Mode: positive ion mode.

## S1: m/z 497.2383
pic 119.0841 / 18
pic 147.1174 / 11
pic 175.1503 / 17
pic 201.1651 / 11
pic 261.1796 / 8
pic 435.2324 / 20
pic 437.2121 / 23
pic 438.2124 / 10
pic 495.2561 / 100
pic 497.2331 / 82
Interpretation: Fragments with one fitting formula: 147.1174 C11H15+. Formula: undetermined. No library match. Retention time: 3.6 min.

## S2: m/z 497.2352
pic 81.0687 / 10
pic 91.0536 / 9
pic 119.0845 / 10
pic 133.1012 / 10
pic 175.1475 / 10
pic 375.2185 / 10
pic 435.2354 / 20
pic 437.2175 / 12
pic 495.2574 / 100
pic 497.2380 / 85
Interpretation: Ion formula probably C23H38NaO10+. Retention time: 3.5 min.

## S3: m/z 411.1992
pic 79.0541 / 9 = C6H7+
pic 107.0873 / 22
pic 149.1345 / 17
pic 175.1472 / 12 = C13H19+
pic 233.1912 / 11 = C16H25O+
pic 349.1979 / 19 = C18H30NaO5+
pic 351.1757 / 39 = C17H28NaO6+
pic 405.1668 / 12
pic 409.2191 / 31
pic 411.1978 / 100 = C19H32NaO8+ (precursor)
Interpretation: Ion formula probably C19H32NaO8+. Confidence 0.84. Retention time: 3.5 min.

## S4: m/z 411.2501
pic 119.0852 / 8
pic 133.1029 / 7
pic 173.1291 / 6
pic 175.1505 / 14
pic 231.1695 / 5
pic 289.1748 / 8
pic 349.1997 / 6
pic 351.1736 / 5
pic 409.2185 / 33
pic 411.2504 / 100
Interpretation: Ion formula probably C24H36NaO4+. Retention time: 3.5 min.

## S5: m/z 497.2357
pic 105.0696 / 6 = C8H9+
pic 119.0853 / 15 = C9H11+
pic 121.0996 / 4
pic 133.1019 / 7 = C10H13+
pic 175.1466 / 21
pic 435.2390 / 9
pic 437.2143 / 18 = C21H34NaO8+
pic 438.2158 / 7
pic 495.2560 / 45
pic 497.2357 / 100 = C23H38NaO10+ (precursor)
Interpretation: Ion formula probably C23H38NaO10+. Confidence 0.68. Retention time: 3.5 min.

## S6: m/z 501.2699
pic 89.0585 / 8
pic 91.0562 / 9
pic 95.0858 / 22 = C7H11+
pic 117.0705 / 9 = C9H9+
pic 131.0862 / 14 = C10H11+
pic 145.1007 / 31 = C11H13+
pic 159.1161 / 13 = C12H15+
pic 173.1308 / 7
pic 201.1643 / 100 = C15H21+
pic 259.2062 / 9 = C18H27O+
Interpretation: Ion formula probably C25H41O10+. Confidence 0.88. Retention time: 3.6 min.

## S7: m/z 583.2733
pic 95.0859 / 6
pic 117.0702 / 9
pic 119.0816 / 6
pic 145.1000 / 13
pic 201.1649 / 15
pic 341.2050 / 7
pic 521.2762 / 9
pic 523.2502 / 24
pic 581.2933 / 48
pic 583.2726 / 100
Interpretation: Losses from the precursor: C2H4O2 to 523.2502. Fragments with one fitting formula: 117.0702 C9H9+, 95.0859 C7H11+. Formula: undetermined. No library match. Retention time: 3.6 min.

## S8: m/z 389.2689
pic 145.1012 / 9 = C11H13+
pic 147.1173 / 18 = C11H15+
pic 199.1480 / 5 = C15H19+
pic 213.1634 / 6 = C16H21+
pic 325.2517 / 68 = C23H33O+
pic 326.2546 / 12
pic 335.2361 / 9 = C24H31O+
pic 353.2478 / 26 = C24H33O2+
pic 371.2570 / 100 = C24H35O3+
pic 372.2599 / 22
Interpretation: [M+H]+ of C24H36O4; a weak lead is 3,12-Diketocholanic acid, CC(CCC(=O)O)C1CCC2C3CCC4CC(=O)CCC4(C)C3CC(=O)C12C or something close to it. Confidence 0.51. Retention time: 3.5 min.
Structure candidates for C24H36O4 [M+H]+, most likely first: 3,12-Diketocholanic acid, CC(CCC(=O)O)C1CCC2C3CCC4CC(=O)CCC4(C)C3CC(=O)C12C (0.32); 7,12-Dioxo-5beta-cholan-24-oic acid, CC(CCC(=O)O)C1CCC2C3C(=O)CC4CCCCC4(C)C3CC(=O)C12C (0.05); something else (0.63)

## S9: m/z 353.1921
pic 81.0682 / 8
pic 95.0833 / 5
pic 109.1005 / 15 = C8H13+
pic 133.1007 / 6 = C10H13+
pic 150.1452 / 4
pic 151.1494 / 5
pic 291.1925 / 6 = C16H28NaO3+
pic 293.1717 / 40 = C15H26NaO4+
pic 351.2105 / 16
pic 353.1931 / 100 = C17H30NaO6+ (precursor)
Interpretation: Ion formula probably C17H30NaO6+. Confidence 0.58. Retention time: 3.7 min.

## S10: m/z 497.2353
pic 91.0550 / 5 = C7H7+
pic 119.0854 / 14 = C9H11+
pic 133.1038 / 4
pic 175.1482 / 28 = C13H19+
pic 377.1988 / 4
pic 435.2365 / 8 = C22H36NaO7+
pic 437.2118 / 22 = C21H34NaO8+
pic 438.2204 / 8 = C21H35NaO8+•
pic 495.2558 / 22
pic 497.2344 / 100 = C23H38NaO10+ (precursor)
Interpretation: Ion formula probably C23H38NaO10+. Confidence 0.68. Retention time: 3.5 min.

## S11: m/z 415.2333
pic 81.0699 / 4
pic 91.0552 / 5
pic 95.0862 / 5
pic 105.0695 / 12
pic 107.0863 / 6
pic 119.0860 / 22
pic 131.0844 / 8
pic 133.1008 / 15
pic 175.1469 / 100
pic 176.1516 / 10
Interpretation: C21H35O8+; most likely C21H34O8 as [M+H]+. No structure assigned. Retention time: 3.5 min.

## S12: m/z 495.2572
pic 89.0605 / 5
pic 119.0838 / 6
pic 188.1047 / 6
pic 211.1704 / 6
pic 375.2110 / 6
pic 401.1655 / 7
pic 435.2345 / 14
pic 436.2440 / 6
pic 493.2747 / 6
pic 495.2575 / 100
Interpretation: Losses from the precursor: C2H4O2 to 435.2345. Fragments with one fitting formula: 89.0605 C4H9O2+. Possible markers: 89.0605 (polyethylene glycol unit). Formula: undetermined. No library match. Retention time: 3.7 min.

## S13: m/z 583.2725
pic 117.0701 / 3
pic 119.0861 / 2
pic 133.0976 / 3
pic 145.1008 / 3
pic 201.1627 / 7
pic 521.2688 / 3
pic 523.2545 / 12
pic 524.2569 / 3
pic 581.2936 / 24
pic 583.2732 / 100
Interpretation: Ion formula probably C27H44NaO12+. A better scan would help confirm this. Retention time: 3.6 min.

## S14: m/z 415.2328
pic 81.0698 / 10 = C6H9+
pic 91.0546 / 11 = C7H7+
pic 93.0696 / 8 = C7H9+
pic 105.0687 / 17
pic 117.0718 / 10
pic 119.0847 / 24 = C9H11+
pic 133.1024 / 25
pic 147.1188 / 8
pic 175.1484 / 100 = C13H19+
pic 176.1503 / 12
Interpretation: Ion formula probably C21H35O8+. A better scan would help confirm this. Confidence 0.78. Retention time: 3.5 min.

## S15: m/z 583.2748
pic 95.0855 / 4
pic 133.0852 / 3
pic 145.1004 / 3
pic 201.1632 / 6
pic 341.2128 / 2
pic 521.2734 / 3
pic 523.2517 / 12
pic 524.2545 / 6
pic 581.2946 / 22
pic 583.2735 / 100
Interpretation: Losses from the precursor: C2H4O2 to 523.2517. Fragments with one fitting formula: 145.1004 C11H13+, 95.0855 C7H11+. Formula: undetermined. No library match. Retention time: 3.6 min.

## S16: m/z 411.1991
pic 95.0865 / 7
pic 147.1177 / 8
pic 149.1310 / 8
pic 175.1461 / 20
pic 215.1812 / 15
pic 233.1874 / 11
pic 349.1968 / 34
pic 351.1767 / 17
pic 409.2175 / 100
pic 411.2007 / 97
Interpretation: Ion formula probably C19H32NaO8+. Retention time: 3.5 min.

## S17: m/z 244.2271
pic 94.0750 / 8
pic 95.0866 / 7
pic 123.1164 / 9 = C9H15+
pic 131.1067 / 9 = C7H15O2+
pic 183.1456 / 8
pic 202.2167 / 100 = C12H28NO+
pic 226.2177 / 8 = C14H28NO+
pic 226.2315 / 10
pic 242.0759 / 11
pic 244.2277 / 97 = C14H30NO2+ (precursor)
Interpretation: Ion formula probably C14H30NO2+. A better scan would help confirm this. Confidence 0.73. Retention time: 3.7 min.
Structure candidates for C14H29NO2 [M+H]+, most likely first: N-lauroylethanolamine, CCCCCCCCCCCC(=O)NCCO (0.28); something else (0.72)

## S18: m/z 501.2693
pic 117.0690 / 13 = C9H9+
pic 119.0849 / 7 = C9H11+
pic 121.0997 / 8
pic 131.0857 / 8 = C10H11+
pic 135.1170 / 9 = C10H15+
pic 145.0998 / 25
pic 159.1168 / 12 = C12H15+
pic 201.1644 / 100 = C15H21+
pic 202.1662 / 15
pic 498.2375 / 10
Interpretation: C25H41O10+; most likely C25H40O10 as [M+H]+. No structure assigned. Confidence 0.78. Retention time: 3.6 min.

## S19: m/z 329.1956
pic 79.0547 / 8 = C6H7+
pic 91.0548 / 6 = C7H7+
pic 93.0706 / 9 = C7H9+
pic 105.0695 / 6 = C8H9+
pic 107.0850 / 23 = C8H11+
pic 121.1005 / 11 = C9H13+
pic 149.1320 / 100 = C11H17+
pic 150.1342 / 11
pic 167.1430 / 5 = C11H19O+
pic 207.1738 / 8 = C14H23O+
Interpretation: C17H29O6+; most likely C17H28O6 as [M+H]+. No structure assigned. Confidence 0.87. Retention time: 3.5 min.

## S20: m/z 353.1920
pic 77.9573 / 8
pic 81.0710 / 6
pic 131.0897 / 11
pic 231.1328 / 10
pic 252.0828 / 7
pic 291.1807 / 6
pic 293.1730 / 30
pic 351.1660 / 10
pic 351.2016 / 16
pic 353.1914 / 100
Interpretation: Ion formula probably C17H30NaO6+. A better scan would help confirm this. Retention time: 3.7 min.

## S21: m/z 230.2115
pic 202.2165 / 62 = C12H28NO+
pic 203.2215 / 5
pic 212.1989 / 27
pic 230.2112 / 100 = C13H28NO2+ (precursor)
Interpretation: C13H28NO2+; most likely C13H27NO2 as [M+H]+. No structure assigned. A better scan would help confirm this. Confidence 0.78. Retention time: 3.6 min.
Structure candidates for C13H27NO2 [M+H]+, most likely first: CCCCCCCNCCCCCC(=O)O (0.13); something else (0.87)

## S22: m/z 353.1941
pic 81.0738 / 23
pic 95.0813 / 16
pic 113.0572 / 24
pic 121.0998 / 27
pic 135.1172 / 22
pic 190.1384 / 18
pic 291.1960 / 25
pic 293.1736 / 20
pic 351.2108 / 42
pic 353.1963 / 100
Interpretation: Losses from the precursor: C2H4O2 to 293.1736. Fragments with one fitting formula: 135.1172 C10H15+. Formula: undetermined. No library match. Retention time: 3.7 min.

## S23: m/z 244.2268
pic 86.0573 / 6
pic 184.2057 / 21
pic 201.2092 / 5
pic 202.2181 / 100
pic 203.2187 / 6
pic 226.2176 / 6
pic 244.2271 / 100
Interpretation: Ion formula probably C14H30NO2+. A better scan would help confirm this. Retention time: 3.7 min.

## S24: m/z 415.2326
pic 81.0697 / 6 = C6H9+
pic 91.0542 / 9 = C7H7+
pic 95.0855 / 9 = C7H11+
pic 105.0695 / 10 = C8H9+
pic 107.0854 / 7 = C8H11+
pic 119.0855 / 18 = C9H11+
pic 133.1017 / 16 = C10H13+
pic 147.1171 / 6 = C11H15+
pic 175.1483 / 100 = C13H19+
pic 176.1501 / 10
Interpretation: C21H35O8+; most likely C21H34O8 as [M+H]+. No structure assigned. Confidence 0.89. Retention time: 3.5 min.
Structure candidates for C21H34O8 [M+H]+, most likely first: CC(=O)OC(C)C=CC1=C(C)CC(OC2OC(CO)C(O)C(O)C2O)CC1(C)C (in silico) (0.11); something else (0.89)

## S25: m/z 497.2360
pic 81.0708 / 4 = C6H9+
pic 91.0548 / 4 = C7H7+
pic 105.0693 / 6 = C8H9+
pic 119.0864 / 7 = C9H11+
pic 133.1000 / 6
pic 175.1483 / 12 = C13H19+
pic 435.2326 / 4 = C22H36NaO7+
pic 437.2143 / 17 = C21H34NaO8+
pic 495.2564 / 17
pic 497.2364 / 100 = C23H38NaO10+ (precursor)
Interpretation: Ion formula probably C23H38NaO10+. Confidence 0.68. Retention time: 3.5 min.

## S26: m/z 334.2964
pic 81.0719 / 3
pic 88.0755 / 5 = C4H10NO+
pic 100.0206 / 3
pic 152.0729 / 3
pic 153.1289 / 3
pic 162.1127 / 10 = C7H16NO3+
pic 228.2308 / 3 = C14H30NO+
pic 242.2485 / 17 = C15H32NO+
pic 286.2764 / 5
pic 334.2948 / 100 = C18H40NO4+ (precursor)
Interpretation: Ion formula probably C18H40NO4+. A better scan would help confirm this. Confidence 0.72. Retention time: 3.7 min.

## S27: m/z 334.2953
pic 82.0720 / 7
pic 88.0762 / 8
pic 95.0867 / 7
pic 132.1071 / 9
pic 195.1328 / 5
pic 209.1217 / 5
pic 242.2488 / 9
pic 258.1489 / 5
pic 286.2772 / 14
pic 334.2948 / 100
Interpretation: Ion formula probably C18H40NO4+. A better scan would help confirm this. Retention time: 3.7 min.

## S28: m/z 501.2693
pic 95.0874 / 17
pic 119.0860 / 13 = C9H11+
pic 131.0867 / 14
pic 133.0996 / 23
pic 145.1003 / 15 = C11H13+
pic 159.1184 / 17
pic 161.1353 / 10
pic 173.1362 / 14
pic 201.1629 / 100 = C15H21+
pic 202.1645 / 19
Interpretation: Ion formula probably C25H41O10+. A better scan would help confirm this. Confidence 0.78. Retention time: 3.7 min.

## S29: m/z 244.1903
pic 81.0690 / 22 = C6H9+
pic 82.0730 / 12
pic 156.1384 / 11 = C9H18NO+
pic 156.1781 / 11
pic 175.1922 / 25
pic 182.1092 / 11
pic 184.1693 / 100 = C11H22NO+
pic 198.1843 / 18 = C12H24NO+
pic 198.2207 / 11
pic 202.1792 / 45 = C11H24NO2+
Interpretation: C13H26NO3+; most likely C13H25NO3 as [M+H]+. No structure assigned. Confidence 0.78. Retention time: 3.5 min.
Structure candidates for C13H25NO3 [M+H]+, most likely first: 11-acetamidoundecanoic acid, CC(=O)NCCCCCCCCCCC(=O)O (0.17); COC(=O)CCCCCCCCCNC(C)=O (in silico) (0.04); something else (0.79)

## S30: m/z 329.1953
pic 79.0546 / 5 = C6H7+
pic 81.0711 / 10
pic 93.0691 / 17 = C7H9+
pic 107.0854 / 28 = C8H11+
pic 121.1013 / 12 = C9H13+
pic 149.1323 / 100 = C11H17+
pic 150.1373 / 5
pic 167.1431 / 7 = C11H19O+
pic 189.1631 / 8 = C14H21+
pic 207.1773 / 9
Interpretation: C17H29O6+; most likely C17H28O6 as [M+H]+. No structure assigned. Confidence 0.86. Retention time: 3.5 min.

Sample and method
Species: Homo sapiens
MS platform: maXis
Preparation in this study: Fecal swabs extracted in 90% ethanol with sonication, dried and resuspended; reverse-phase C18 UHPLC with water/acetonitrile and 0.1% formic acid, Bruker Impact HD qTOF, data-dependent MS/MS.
Extract: 90% ethanol
Material: feces (swab extract)
Project: AMG 500 09202016
MassIVE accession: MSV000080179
